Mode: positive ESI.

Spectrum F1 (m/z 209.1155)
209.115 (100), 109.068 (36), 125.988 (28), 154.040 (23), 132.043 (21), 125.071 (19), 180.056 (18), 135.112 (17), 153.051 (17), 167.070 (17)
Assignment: Tentative composition C12H17O3+. A better scan would help confirm this. Some main peaks are unassigned, so the spectrum may be mixed. Observed at 3.6 min.

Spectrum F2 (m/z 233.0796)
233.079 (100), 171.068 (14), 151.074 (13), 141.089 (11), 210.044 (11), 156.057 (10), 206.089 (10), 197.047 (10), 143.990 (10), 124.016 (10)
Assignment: Tentative composition C11H14NaO4+. Observed at 3.4 min.

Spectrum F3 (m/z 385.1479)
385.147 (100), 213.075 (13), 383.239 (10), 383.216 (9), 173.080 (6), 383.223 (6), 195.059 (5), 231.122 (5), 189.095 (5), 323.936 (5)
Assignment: The ion is C16H26NaO9+. Another ion of the same compound would help confirm this. Observed at 3.4 min.

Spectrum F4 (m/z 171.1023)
171.103 (100, precursor), 107.086 (26, C8H11+), 101.023 (22, C4H5O3+), 111.045 (17, C6H7O2+), 125.098 (15), 99.044 (12, C5H7O2+), 93.037 (6), 95.084 (5, C7H11+), 83.093 (5), 115.038 (5, C5H7O3+)
Assignment: Likely formula C9H14O3 ([M+H]+, ion C9H15O3+). (p = 0.89). Observed at 4.2 min.

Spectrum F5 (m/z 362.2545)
326.231 (100, C18H32NO4+), 251.202 (42, C16H27O2+), 95.085 (27, C7H11+), 308.222 (24, C18H30NO3+), 344.242 (22, C18H34NO5+), 215.184 (13), 309.228 (12), 327.237 (12), 135.116 (11, C10H15+), 162.065 (10)
Assignment: Tentative composition C18H36NO6+. (p = 0.67). Observed at 3.3 min.
Structure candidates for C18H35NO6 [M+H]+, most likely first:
Broussonetine E, O=C(CCCO)CCCCCCCCC(O)C1NC(CO)C(O)C1O, p=0.05
Broussonetine F, O=C(CCCCO)CCCCCCCC(O)C1NC(CO)C(O)C1O, p=0.05
something else, p=0.90

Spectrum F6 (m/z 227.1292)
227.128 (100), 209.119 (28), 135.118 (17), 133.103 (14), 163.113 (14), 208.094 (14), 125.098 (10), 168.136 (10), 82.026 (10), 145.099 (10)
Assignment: Tentative composition C12H19O4+. Observed at 3.8 min.

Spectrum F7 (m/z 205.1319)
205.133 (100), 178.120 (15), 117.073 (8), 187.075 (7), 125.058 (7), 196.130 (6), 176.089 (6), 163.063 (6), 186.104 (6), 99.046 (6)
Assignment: Tentative composition C10H18N2NaO+. Another ion of the same compound would help confirm this. Observed at 3.3 min.

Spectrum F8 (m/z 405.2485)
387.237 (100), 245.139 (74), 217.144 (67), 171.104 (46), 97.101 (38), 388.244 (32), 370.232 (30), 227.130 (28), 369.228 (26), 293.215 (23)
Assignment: The ion is C20H37O8+. A better scan would help confirm this. Observed at 4.2 min.

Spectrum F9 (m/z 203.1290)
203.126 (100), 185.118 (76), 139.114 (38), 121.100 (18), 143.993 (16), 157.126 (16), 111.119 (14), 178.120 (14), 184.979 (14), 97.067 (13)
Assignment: The ion is C10H19O4+. Observed at 3.6 min.

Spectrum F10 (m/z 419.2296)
201.113 (100, C10H17O4+), 401.218 (87, C20H33O8+), 129.056 (70, C6H9O3+), 227.129 (48, C12H19O4+), 329.160 (35, C16H25O7+), 213.113 (32, C11H17O4+), 111.044 (31, C6H7O2+), 147.065 (23, C6H11O4+), 183.100 (19, C10H15O3+), 171.100 (17, C9H15O3+)
Assignment: [M+H]+ of C20H34O9; a weak lead is (AA-BD)2 linear, O=C(O)CCCCC(=O)OCCCCOC(=O)CCCCC(=O)OCCCCO or something close to it. (p = 0.53). Observed at 4.2 min.
Structure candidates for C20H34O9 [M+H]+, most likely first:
(AA-BD)2 linear, O=C(O)CCCCC(=O)OCCCCOC(=O)CCCCC(=O)OCCCCO, p=0.29
something else, p=0.71

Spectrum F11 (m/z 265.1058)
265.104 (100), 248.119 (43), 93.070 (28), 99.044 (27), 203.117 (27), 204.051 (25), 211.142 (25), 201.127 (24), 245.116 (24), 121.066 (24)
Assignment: Tentative composition C14H17O5+. A better scan would help confirm this. Some main peaks are unassigned, so the spectrum may be mixed. Observed at 3.6 min.

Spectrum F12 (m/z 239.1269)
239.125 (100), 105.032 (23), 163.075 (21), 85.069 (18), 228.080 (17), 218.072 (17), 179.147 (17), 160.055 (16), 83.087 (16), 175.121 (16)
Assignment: The ion is C13H19O4+. A better scan would help confirm this. Some main peaks are unassigned, so the spectrum may be mixed. Observed at 4.0 min.

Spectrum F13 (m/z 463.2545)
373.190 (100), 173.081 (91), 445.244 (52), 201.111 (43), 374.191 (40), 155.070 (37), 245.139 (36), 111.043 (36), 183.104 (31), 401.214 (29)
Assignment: The ion is C22H39O10+. Observed at 4.2 min.

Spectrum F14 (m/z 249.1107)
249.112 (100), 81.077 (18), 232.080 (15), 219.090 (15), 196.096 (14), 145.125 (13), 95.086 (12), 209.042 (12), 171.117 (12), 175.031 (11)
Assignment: Tentative composition C12H18NaO4+. Another ion of the same compound would help confirm this. Observed at 3.8 min.

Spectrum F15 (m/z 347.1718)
201.113 (100, C10H17O4+), 129.054 (48, C6H9O3+), 147.064 (28, C6H11O4+), 101.061 (26, C5H9O2+), 329.159 (25, C16H25O7+), 202.118 (20), 111.045 (19, C6H7O2+), 183.103 (14, C10H15O3+), 311.152 (10, C16H23O6+), 165.090 (6, C10H13O2+)
Assignment: Likely formula C16H26O8 ([M+H]+, ion C16H27O8+). (p = 0.84). Observed at 3.8 min.
Structure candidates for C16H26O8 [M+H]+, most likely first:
6-[4-(5-carboxypentanoyloxy)butoxy]-6-oxohexanoic acid, O=C(O)CCCCC(=O)OCCCCOC(=O)CCCCC(=O)O, p=0.46
6-[3-(5-carboxypentanoyloxy)butoxy]-6-oxohexanoic acid, CC(CCOC(=O)CCCCC(=O)O)OC(=O)CCCCC(=O)O, p=0.15
CC(COC(=O)CCCCC(=O)O)COC(=O)CCCCC(=O)O, p=0.05
something else, p=0.34

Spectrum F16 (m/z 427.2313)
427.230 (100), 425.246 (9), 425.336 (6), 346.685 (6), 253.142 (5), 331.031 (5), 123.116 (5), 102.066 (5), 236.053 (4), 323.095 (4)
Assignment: Tentative composition C20H36NaO8+. Another ion of the same compound would help confirm this. Observed at 4.2 min.

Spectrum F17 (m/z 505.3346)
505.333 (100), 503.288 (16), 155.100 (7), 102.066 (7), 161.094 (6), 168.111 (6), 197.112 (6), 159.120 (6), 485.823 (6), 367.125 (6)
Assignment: Tentative composition C24H50NaO9+. Another ion of the same compound would help confirm this. Observed at 4.3 min.

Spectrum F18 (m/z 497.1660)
151.039 (100, C8H7O3+), 185.081 (63, C9H13O4+), 152.043 (43), 313.090 (35, C14H17O8+), 169.047 (18, C8H9O4+), 316.128 (18), 153.053 (16, C8H9O3+), 497.173 (16), 89.057 (16), 495.262 (13)
Assignment: Tentative composition C23H29O12+. (p = 0.67). Observed at 3.4 min.
Structure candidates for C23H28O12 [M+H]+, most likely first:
COc1cc(C(=O)OCC2OC(Oc3cc(OC)c(OC)c(OC)c3)C(O)C(O)C2O)ccc1O, p=0.17
COc1cc(C(=O)C(CO)c2cc(O)cc(OC)c2OC2OC(CO)C(O)C(O)C2O)ccc1O, p=0.05
something else, p=0.78

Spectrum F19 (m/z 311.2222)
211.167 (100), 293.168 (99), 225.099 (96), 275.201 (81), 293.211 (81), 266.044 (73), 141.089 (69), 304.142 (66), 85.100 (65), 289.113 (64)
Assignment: Tentative composition C18H31O4+. Some main peaks are unassigned, so the spectrum may be mixed. Observed at 3.7 min.

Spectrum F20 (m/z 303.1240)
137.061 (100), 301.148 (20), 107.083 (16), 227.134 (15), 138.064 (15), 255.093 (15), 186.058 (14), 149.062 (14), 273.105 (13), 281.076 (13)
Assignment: Tentative composition C17H19O5+. A better scan would help confirm this. Some main peaks are unassigned, so the spectrum may be mixed. Observed at 3.6 min.

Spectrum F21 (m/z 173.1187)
155.105 (100, C9H15O2+), 109.101 (75, C8H13+), 95.084 (56, C7H11+), 113.058 (50, C6H9O2+), 113.097 (49, C7H13O+), 173.122 (45), 132.006 (40), 94.995 (35), 150.091 (27), 137.094 (26, C9H13O+)
Assignment: Tentative composition C9H17O3+. (p = 0.68). Observed at 3.6 min.

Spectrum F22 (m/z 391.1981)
173.080 (100, C8H13O4+), 373.189 (50, C18H29O8+), 389.248 (28), 203.090 (20, C9H15O5+), 245.139 (20, C12H21O5+), 111.041 (19), 371.131 (17), 374.187 (15), 372.273 (15), 129.057 (14)
Assignment: Likely formula C18H30O9 ([M+H]+, ion C18H31O9+). A better scan would help confirm this. (p = 0.80). Observed at 3.8 min.

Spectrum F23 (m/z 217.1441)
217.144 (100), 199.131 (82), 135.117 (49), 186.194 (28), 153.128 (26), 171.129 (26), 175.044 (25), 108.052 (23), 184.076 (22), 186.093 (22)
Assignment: Tentative composition C11H21O4+. A better scan would help confirm this. Some main peaks are unassigned, so the spectrum may be mixed. Observed at 4.0 min.

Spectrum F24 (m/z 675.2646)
313.091 (100, C14H17O8+), 151.040 (82, C8H7O3+), 181.050 (73, C9H9O4+), 169.049 (38, C8H9O4+), 152.043 (20), 199.060 (19, C9H11O5+), 331.150 (18), 182.053 (15), 327.156 (14, C20H23O4+), 137.057 (13)
Assignment: [M+H]+ of C34H42O14; a weak lead is COc1cc(CC(CO)C(CO)Cc2ccc(OC3OC(COC(=O)c4ccc(O)c(OC)c4)C(O)C(O)C3O)c(OC)c2)ccc1O or something close to it. Class: Lignan glycosides. (p = 0.54). Observed at 3.6 min.
Structure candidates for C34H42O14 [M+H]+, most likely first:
COc1cc(CC(CO)C(CO)Cc2ccc(OC3OC(COC(=O)c4ccc(O)c(OC)c4)C(O)C(O)C3O)c(OC)c2)ccc1O, p=0.54
something else, p=0.46

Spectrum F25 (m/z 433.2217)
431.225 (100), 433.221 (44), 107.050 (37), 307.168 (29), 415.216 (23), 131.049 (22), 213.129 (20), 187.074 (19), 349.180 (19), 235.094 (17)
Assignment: The ion is C24H33O7+. A better scan would help confirm this. Observed at 3.7 min.

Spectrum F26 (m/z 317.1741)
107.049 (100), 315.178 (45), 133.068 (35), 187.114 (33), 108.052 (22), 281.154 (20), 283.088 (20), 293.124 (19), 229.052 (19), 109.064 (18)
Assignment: Tentative composition C19H25O4+. Some main peaks are unassigned, so the spectrum may be mixed. Observed at 3.6 min.

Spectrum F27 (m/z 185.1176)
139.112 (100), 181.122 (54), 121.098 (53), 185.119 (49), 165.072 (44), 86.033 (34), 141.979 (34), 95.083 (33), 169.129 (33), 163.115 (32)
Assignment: Tentative composition C10H17O3+. Some main peaks are unassigned, so the spectrum may be mixed. Observed at 3.6 min.

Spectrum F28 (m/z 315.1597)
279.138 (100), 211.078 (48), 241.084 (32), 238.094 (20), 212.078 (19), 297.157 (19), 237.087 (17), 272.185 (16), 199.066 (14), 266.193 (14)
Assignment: Tentative composition C19H23O4+. Some main peaks are unassigned, so the spectrum may be mixed. Observed at 3.5 min.

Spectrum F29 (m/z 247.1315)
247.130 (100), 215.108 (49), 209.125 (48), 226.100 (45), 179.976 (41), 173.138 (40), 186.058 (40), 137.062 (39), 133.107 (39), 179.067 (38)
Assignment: Tentative composition C15H19O3+. Another ion of the same compound would help confirm this. Some main peaks are unassigned, so the spectrum may be mixed. Observed at 3.6 min.

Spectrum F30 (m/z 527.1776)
181.051 (100, C9H9O4+), 182.054 (19), 185.081 (16, C9H13O4+), 225.111 (11, C12H17O4+), 343.109 (11), 199.062 (10, C9H11O5+), 285.111 (8, C17H17O4+), 291.032 (8, C10H11O10+), 525.283 (7), 491.264 (7)
Assignment: Tentative composition C24H31O13+. (p = 0.64). Observed at 3.4 min.
Structure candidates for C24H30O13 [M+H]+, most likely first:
COc1cc(C(=O)OCC2OC(Oc3cc(OC)c(OC)c(OC)c3)C(O)C(O)C2O)cc(OC)c1O, p=0.13
something else, p=0.87

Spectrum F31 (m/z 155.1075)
155.108 (100, precursor), 95.085 (40, C7H11+), 137.095 (24, C9H13O+), 109.101 (22, C8H13+), 110.103 (13), 138.099 (12), 85.031 (11), 113.060 (11, C6H9O2+), 120.089 (9), 99.080 (9, C6H11O+)
Assignment: Tentative composition C9H15O2+. A better scan would help confirm this. (p = 0.76). Observed at 3.6 min.
Structure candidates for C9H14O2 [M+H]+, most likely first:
5-pent-1-enyloxolan-2-one, CCCC=CC1CCC(=O)O1, p=0.10
5-(3-methylbut-1-enyl)oxolan-2-one, CC(C)C=CC1CCC(=O)O1, p=0.03
something else, p=0.87

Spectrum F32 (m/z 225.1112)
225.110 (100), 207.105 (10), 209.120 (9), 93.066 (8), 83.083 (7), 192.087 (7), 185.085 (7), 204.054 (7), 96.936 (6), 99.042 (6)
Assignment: Tentative composition C12H17O4+. Another ion of the same compound would help confirm this. Observed at 3.6 min.

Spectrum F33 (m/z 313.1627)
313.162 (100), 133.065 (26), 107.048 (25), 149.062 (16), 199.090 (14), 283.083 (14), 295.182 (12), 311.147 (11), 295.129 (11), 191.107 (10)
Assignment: Tentative composition C14H26NaO6+. Another ion of the same compound would help confirm this. Observed at 3.3 min.

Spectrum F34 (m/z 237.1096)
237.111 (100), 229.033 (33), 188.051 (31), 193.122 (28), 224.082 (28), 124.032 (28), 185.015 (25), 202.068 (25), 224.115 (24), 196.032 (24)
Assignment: Tentative composition C11H18NaO4+. Another ion of the same compound would help confirm this. Some main peaks are unassigned, so the spectrum may be mixed. Observed at 3.9 min.

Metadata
Species: Homo sapiens
Mass spectrometer: maXis
This injection: extract: ethanol-water (1:1); method: maXis Impact, ESI positive; material: phone surface swab; time: 4 months after first collection (Time2)
Study: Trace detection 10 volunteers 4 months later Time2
